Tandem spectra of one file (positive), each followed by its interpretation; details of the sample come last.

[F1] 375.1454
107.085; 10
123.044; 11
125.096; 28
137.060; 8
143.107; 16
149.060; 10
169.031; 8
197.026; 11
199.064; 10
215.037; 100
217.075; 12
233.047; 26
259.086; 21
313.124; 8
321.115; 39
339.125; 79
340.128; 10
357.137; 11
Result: Ion formula probably C21H19N4O3+. May be an in-source fragment. Retention time: 0.9 min.
Peak assignments: 107.085 C8H11+; 123.044 C7H7O2+; 137.060 C8H9O2+; 149.060 C9H9O2+; 259.086 C17H11N2O+; 339.125 C21H15N4O+

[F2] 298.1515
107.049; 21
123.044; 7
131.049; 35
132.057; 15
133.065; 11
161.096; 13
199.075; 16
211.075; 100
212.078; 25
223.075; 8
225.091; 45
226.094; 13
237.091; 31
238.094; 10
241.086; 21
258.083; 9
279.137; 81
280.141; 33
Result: Ion formula probably C19H21O3+. What was isolated is the M+1 isotope of that ion. Retention time: 3.0 min.

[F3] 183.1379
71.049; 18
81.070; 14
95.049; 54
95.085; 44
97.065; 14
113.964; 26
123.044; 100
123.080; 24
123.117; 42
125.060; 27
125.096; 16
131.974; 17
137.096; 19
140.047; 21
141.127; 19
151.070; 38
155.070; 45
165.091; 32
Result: Likely formula C11H18O2 ([M+H]+, ion C11H19O2+). Retention time: 3.3 min.
Peak assignments: 71.049 C4H7O+; 81.070 C6H9+; 95.049 C6H7O+; 95.085 C7H11+; 97.065 C6H9O+; 123.117 C9H15+; 125.060 C7H9O2+; 137.096 C9H13O+; 141.127 C9H17O+
Candidates for C11H18O2 [M+H]+, with the chance of each: 11% 6-(3-hexenyl)tetrahydro-2H-pyran-2-one, CCC=CCCC1CCCC(=O)O1; 89% other

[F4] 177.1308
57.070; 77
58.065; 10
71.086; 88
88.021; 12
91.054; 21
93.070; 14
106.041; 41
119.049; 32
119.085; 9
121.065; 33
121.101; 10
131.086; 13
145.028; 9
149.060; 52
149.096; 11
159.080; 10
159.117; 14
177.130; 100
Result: Ion formula probably C9H21OS+. This spectrum alone may not be enough to confirm it. Retention time: 4.6 min.

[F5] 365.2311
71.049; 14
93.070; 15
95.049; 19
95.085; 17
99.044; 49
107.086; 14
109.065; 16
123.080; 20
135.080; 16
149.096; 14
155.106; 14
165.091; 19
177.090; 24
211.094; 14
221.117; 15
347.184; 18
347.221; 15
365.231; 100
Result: Ion formula probably C21H33O5+. Retention time: 5.0 min.
Peak assignments: 71.049 C4H7O+; 93.070 C7H9+; 95.049 C6H7O+; 95.085 C7H11+; 99.044 C5H7O2+; 107.086 C8H11+; 109.065 C7H9O+; 135.080 C9H11O+; 149.096 C10H13O+; 155.106 C9H15O2+; 165.091 C10H13O2+; 221.117 C13H17O3+; 347.221 C21H31O4+; 365.231 C21H33O5+ (precursor)

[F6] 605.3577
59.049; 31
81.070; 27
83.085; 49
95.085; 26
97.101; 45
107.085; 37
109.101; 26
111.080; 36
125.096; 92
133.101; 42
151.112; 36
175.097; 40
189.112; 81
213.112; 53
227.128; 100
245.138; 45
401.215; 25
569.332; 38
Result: By mass alone: 151.112 C10H15O+, 133.101 C10H13+, 111.080 C7H11O+, 109.101 C8H13+, 107.085 C8H11+, 97.101 C7H13+, 95.085 C7H11+, 83.085 C6H11+, 81.070 C6H9+, 59.049 C3H7O+. Candidate ion formulas, none certain: C36H49N2O6+ 0.45. Retention time: 5.3 min.

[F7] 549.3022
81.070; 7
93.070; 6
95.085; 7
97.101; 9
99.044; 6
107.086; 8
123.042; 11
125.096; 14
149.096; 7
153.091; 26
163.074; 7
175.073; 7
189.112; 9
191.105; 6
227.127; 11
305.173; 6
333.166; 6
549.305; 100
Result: By mass alone: 149.096 C10H13O+, 107.086 C8H11+, 99.044 C5H7O2+, 97.101 C7H13+, 95.085 C7H11+, 93.070 C7H9+, 81.070 C6H9+. Retention time: 5.8 min.

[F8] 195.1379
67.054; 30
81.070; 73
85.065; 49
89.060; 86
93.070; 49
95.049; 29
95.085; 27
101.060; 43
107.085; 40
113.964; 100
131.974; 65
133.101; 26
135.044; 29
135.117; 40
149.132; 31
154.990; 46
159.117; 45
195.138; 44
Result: Likely formula C12H18O2 ([M+H]+, ion C12H19O2+). Retention time: 5.9 min.
Peak assignments: 67.054 C5H7+; 81.070 C6H9+; 85.065 C5H9O+; 93.070 C7H9+; 95.049 C6H7O+; 95.085 C7H11+; 101.060 C5H9O2+; 107.085 C8H11+; 133.101 C10H13+; 135.117 C10H15+; 149.132 C11H17+; 159.117 C12H15+; 195.138 C12H19O2+ (precursor)

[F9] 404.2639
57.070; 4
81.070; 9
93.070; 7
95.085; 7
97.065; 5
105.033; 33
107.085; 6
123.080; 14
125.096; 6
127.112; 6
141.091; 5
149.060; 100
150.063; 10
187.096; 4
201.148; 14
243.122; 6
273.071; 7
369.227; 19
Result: Losses from the precursor: H2O + NH3 to 369.227. Candidate ion formulas, none certain: C20H38NO7+ 0.78. If right, neutral C20H34O7, [M+NH4]+. Assuming C20H38NO7+: assigned ions: 369.227 C20H33O6+, 243.122 C12H19O5+, 201.148 C11H21O3+, 187.096 C9H15O4+, 149.060 C9H9O2+, 141.091 C8H13O2+, 127.112 C8H15O+, 107.085 C8H11+, 105.033 C7H5O+, 97.065 C6H9O+, 95.085 C7H11+, 93.070 C7H9+, 81.070 C6H9+, 57.070 C4H9+. Retention time: 6.0 min.

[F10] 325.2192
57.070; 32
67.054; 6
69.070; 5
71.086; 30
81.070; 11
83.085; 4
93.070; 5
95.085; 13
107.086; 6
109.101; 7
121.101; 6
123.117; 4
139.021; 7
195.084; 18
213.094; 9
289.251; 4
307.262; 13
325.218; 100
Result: Ion formula probably C19H33O2S+. Retention time: 6.6 min.
Peak assignments: 57.070 C4H9+; 67.054 C5H7+; 69.070 C5H9+; 71.086 C5H11+; 81.070 C6H9+; 83.085 C6H11+; 93.070 C7H9+; 95.085 C7H11+; 107.086 C8H11+; 109.101 C8H13+; 123.117 C9H15+; 139.021 C7H7OS+; 195.084 C11H15OS+; 213.094 C11H17O2S+; 325.218 C19H33O2S+ (precursor)
Candidates for C19H32O2S [M+H]+, with the chance of each: 5% CC(C)=CCCC(C)=CCCC(C)=CCSC(C)CC(=O)O; 5% CSC(C)CC(=O)CC(C=O)CCC1C(C)=CCCC1(C)C; 90% other

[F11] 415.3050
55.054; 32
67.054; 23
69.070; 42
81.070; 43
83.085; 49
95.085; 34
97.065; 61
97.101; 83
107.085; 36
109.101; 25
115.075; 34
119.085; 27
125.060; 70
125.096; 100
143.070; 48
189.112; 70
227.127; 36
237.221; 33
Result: Ion formula probably C23H43O6+. This ion alone may not settle the call. Retention time: 6.6 min.
Peak assignments: 55.054 C4H7+; 67.054 C5H7+; 69.070 C5H9+; 81.070 C6H9+; 83.085 C6H11+; 95.085 C7H11+; 97.065 C6H9O+; 97.101 C7H13+; 107.085 C8H11+; 109.101 C8H13+; 115.075 C6H11O2+; 119.085 C9H11+; 125.060 C7H9O2+; 143.070 C7H11O3+; 189.112 C9H17O4+; 227.127 C12H19O4+; 237.221 C16H29O+

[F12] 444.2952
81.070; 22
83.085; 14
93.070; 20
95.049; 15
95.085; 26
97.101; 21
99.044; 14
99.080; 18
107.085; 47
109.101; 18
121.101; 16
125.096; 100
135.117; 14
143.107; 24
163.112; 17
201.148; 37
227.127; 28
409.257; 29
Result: Likely formula C23H38O7 ([M+NH4]+, ion C23H42NO7+). A better scan would help confirm this. Retention time: 6.6 min.
Peak assignments: 81.070 C6H9+; 83.085 C6H11+; 93.070 C7H9+; 95.049 C6H7O+; 95.085 C7H11+; 97.101 C7H13+; 99.044 C5H7O2+; 99.080 C6H11O+; 107.085 C8H11+; 109.101 C8H13+; 135.117 C10H15+; 143.107 C8H15O2+; 163.112 C11H15O+; 201.148 C11H21O3+; 227.127 C12H19O4+; 409.257 C23H37O6+

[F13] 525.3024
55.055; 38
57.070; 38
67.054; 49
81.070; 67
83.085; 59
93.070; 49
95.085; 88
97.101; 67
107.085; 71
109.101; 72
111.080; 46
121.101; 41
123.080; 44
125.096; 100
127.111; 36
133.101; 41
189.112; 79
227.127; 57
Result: Candidate ion formulas, none certain: C32H45O4S+ 0.66; C26H46NaO9+ 0.10. Assuming C32H45O4S+: assigned ions: 227.127 C12H19O4+, 189.112 C9H17O4+, 133.101 C10H13+, 127.111 C8H15O+, 111.080 C7H11O+, 109.101 C8H13+, 107.085 C8H11+, 97.101 C7H13+, 95.085 C7H11+, 93.070 C7H9+, 83.085 C6H11+, 81.070 C6H9+, 67.054 C5H7+, 57.070 C4H9+, 55.055 C4H7+. Retention time: 6.7 min.

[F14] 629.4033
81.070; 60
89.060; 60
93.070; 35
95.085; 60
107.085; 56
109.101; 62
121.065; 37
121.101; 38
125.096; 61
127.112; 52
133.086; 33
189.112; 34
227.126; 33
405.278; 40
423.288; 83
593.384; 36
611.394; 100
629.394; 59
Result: Losses from the precursor: H2O to 611.394. Candidate ion formulas, none certain: C37H57O8+ 0.89; C31H58N4O7P+ 0.08. If right, neutral C37H56O8, [M+H]+. Assuming C37H57O8+: fragment formulas: 611.394 C37H55O7+, 593.384 C37H53O6+, 423.288 C28H39O3+, 405.278 C28H37O2+, 189.112 C9H17O4+, 127.112 C8H15O+, 121.065 C8H9O+, 109.101 C8H13+, 107.085 C8H11+, 95.085 C7H11+, 93.070 C7H9+, 81.070 C6H9+. Retention time: 6.8 min.

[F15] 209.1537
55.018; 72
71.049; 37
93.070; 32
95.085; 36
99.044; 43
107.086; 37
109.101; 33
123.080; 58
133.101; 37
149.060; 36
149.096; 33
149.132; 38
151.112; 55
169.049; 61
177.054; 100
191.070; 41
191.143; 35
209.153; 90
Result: Likely formula C13H20O2 ([M+H]+, ion C13H21O2+). Retention time: 7.1 min.
Peak assignments: 55.018 C3H3O+; 71.049 C4H7O+; 93.070 C7H9+; 95.085 C7H11+; 99.044 C5H7O2+; 107.086 C8H11+; 109.101 C8H13+; 133.101 C10H13+; 149.096 C10H13O+; 149.132 C11H17+; 151.112 C10H15O+; 191.143 C13H19O+; 209.153 C13H21O2+ (precursor)

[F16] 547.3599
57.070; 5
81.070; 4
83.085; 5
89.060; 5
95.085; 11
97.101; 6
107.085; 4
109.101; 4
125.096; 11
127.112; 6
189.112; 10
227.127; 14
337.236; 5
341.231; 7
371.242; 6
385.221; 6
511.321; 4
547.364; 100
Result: By mass alone: 127.112 C8H15O+, 109.101 C8H13+, 107.085 C8H11+, 97.101 C7H13+, 95.085 C7H11+, 89.060 C4H9O2+, 83.085 C6H11+, 81.070 C6H9+, 57.070 C4H9+. Commonly read as 89.060 (polyethylene glycol unit), though other structures fit. Candidate ion formulas, none certain: C30H52NaO7+ 0.28. Retention time: 7.3 min.

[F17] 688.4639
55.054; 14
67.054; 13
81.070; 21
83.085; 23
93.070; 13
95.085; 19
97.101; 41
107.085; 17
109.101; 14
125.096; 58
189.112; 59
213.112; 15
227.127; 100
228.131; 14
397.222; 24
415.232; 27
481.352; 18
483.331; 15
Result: By mass alone: 109.101 C8H13+, 107.085 C8H11+, 97.101 C7H13+, 95.085 C7H11+, 93.070 C7H9+, 83.085 C6H11+, 81.070 C6H9+, 67.054 C5H7+, 55.054 C4H7+. Candidate ion formulas, none certain: C36H66NO11+ 0.33. Retention time: 7.5 min.

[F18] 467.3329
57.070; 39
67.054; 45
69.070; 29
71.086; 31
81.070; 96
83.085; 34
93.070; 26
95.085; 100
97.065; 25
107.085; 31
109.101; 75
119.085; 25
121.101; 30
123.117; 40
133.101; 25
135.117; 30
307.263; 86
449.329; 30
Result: By mass alone: 135.117 C10H15+, 133.101 C10H13+, 123.117 C9H15+, 119.085 C9H11+, 109.101 C8H13+, 107.085 C8H11+, 97.065 C6H9O+, 95.085 C7H11+, 93.070 C7H9+, 83.085 C6H11+, 81.070 C6H9+, 71.086 C5H11+, 69.070 C5H9+, 67.054 C5H7+, 57.070 C4H9+. Retention time: 7.8 min.

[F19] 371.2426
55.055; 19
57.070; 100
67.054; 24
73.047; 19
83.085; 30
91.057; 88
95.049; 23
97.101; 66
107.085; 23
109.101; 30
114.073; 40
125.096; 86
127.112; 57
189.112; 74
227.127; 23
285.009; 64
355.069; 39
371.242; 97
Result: Ion formula probably C20H35O6+. Retention time: 8.4 min.
Peak assignments: 55.055 C4H7+; 57.070 C4H9+; 67.054 C5H7+; 83.085 C6H11+; 95.049 C6H7O+; 97.101 C7H13+; 107.085 C8H11+; 109.101 C8H13+; 127.112 C8H15O+; 189.112 C9H17O4+; 227.127 C12H19O4+; 371.242 C20H35O6+ (precursor)

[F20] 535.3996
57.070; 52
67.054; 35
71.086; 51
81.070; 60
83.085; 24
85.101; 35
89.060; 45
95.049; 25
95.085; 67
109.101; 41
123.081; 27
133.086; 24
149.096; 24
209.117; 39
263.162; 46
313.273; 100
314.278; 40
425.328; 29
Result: By mass alone: 149.096 C10H13O+, 133.086 C6H13O3+, 109.101 C8H13+, 95.085 C7H11+, 95.049 C6H7O+, 89.060 C4H9O2+, 85.101 C6H13+, 83.085 C6H11+, 81.070 C6H9+, 71.086 C5H11+, 67.054 C5H7+, 57.070 C4H9+. Commonly read as 133.086 (polyethylene glycol unit), 89.060 (polyethylene glycol unit), though other structures fit. Retention time: 8.5 min.

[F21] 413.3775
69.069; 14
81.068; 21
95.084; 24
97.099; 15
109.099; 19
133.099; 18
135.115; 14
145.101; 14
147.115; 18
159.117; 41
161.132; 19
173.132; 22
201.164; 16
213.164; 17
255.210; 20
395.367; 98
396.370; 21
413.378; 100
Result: Composition C29H49O+; not identified further. A better scan would help confirm this. Retention time: 8.7 min.
Peak assignments: 145.101 C11H13+; 159.117 C12H15+; 161.132 C12H17+; 173.132 C13H17+; 201.164 C15H21+; 213.164 C16H21+; 255.210 C19H27+; 395.367 C29H47+; 413.378 C29H49O+ (precursor)

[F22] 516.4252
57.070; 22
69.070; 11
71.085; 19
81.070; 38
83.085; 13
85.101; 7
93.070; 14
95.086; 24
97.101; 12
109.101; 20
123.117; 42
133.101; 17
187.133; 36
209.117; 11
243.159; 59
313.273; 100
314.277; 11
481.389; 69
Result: Ion formula probably C29H58NO6+. Retention time: 9.2 min.
Peak assignments: 57.070 C4H9+; 69.070 C5H9+; 71.085 C5H11+; 81.070 C6H9+; 83.085 C6H11+; 85.101 C6H13+; 93.070 C7H9+; 95.086 C7H11+; 97.101 C7H13+; 109.101 C8H13+; 123.117 C9H15+; 133.101 C10H13+; 187.133 C10H19O3+; 209.117 C12H17O3+; 243.159 C13H23O4+; 313.273 C19H37O3+; 481.389 C29H53O5+

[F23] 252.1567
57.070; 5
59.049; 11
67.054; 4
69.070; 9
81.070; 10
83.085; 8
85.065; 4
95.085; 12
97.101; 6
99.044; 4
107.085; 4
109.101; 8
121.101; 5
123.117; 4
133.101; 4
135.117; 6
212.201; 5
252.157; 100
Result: By mass alone: 123.117 C9H15+, 109.101 C8H13+, 99.044 C5H7O2+, 97.101 C7H13+, 95.085 C7H11+, 85.065 C5H9O+, 83.085 C6H11+, 81.070 C6H9+, 69.070 C5H9+, 67.054 C5H7+, 59.049 C3H7O+, 57.070 C4H9+. Candidate ion formulas, none certain: C12H23NNaO3+ 0.09. Retention time: 9.2 min.

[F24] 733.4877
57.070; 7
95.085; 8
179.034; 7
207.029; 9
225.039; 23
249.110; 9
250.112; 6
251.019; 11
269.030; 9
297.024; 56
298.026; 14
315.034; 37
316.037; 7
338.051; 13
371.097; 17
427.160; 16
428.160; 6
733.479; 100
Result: By mass alone: 95.085 C7H11+, 57.070 C4H9+. Retention time: 9.3 min.

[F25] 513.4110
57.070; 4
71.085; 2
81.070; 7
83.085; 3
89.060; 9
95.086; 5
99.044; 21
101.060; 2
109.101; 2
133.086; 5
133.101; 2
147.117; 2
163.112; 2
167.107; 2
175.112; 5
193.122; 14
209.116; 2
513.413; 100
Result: Ion formula probably C28H58NaO6+. This ion alone may not settle the call. Retention time: 9.5 min.
Peak assignments: 57.070 C4H9+; 71.085 C5H11+; 81.070 C6H9+; 83.085 C6H11+; 95.086 C7H11+; 99.044 C5H7O2+; 101.060 C5H9O2+; 109.101 C8H13+; 133.101 C10H13+; 147.117 C11H15+; 163.112 C11H15O+; 167.107 C10H15O2+; 175.112 C12H15O+; 193.122 C12H17O2+; 513.413 C28H58NaO6+ (precursor)

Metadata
Instrument: Q Exactive
Study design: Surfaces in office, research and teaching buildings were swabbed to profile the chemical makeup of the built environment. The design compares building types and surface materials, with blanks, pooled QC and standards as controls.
Method: C18 positive ESI Q Exactive Plus
Run type: blank
Project: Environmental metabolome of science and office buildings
